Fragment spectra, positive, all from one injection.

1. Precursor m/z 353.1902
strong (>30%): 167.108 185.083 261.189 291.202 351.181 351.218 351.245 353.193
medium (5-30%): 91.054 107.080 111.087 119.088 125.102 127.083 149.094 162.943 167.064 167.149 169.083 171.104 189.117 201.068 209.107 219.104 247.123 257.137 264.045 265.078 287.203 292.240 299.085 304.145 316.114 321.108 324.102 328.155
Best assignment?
Fragments with one fitting formula: 107.080 C3H11N2O2+. tR 284 s.

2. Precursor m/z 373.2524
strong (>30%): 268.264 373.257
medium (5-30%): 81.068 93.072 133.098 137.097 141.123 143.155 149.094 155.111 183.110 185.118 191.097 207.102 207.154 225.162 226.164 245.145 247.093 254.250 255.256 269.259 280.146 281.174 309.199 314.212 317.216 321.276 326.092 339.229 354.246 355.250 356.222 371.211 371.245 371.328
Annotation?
Fragments with one fitting formula: 143.155 C8H19N2+. tR 310 s.

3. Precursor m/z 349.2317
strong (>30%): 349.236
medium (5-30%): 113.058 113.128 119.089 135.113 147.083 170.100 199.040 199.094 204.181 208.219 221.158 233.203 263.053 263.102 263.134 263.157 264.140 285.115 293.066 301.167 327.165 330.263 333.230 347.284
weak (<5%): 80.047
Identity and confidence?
Ion formula probably C19H34NaO4+. This ion alone may not settle the call. tR 385 s.

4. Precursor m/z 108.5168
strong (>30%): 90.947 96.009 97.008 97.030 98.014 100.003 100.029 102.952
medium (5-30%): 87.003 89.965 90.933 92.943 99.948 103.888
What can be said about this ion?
Unknown. tR 600 s.

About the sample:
Sample origin: Homo sapiens
Acquired on: maXis
Study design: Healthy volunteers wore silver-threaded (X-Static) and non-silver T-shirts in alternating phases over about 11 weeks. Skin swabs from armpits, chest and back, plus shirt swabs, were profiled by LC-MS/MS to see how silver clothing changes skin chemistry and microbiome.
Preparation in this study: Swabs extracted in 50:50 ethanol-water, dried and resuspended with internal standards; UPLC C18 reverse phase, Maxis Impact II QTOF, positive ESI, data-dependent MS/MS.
Clinical group: healthy
Material: skin swab, upper back
Method: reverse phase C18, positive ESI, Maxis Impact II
Time: Week 4
Project: Lululemon clothes study
Accession: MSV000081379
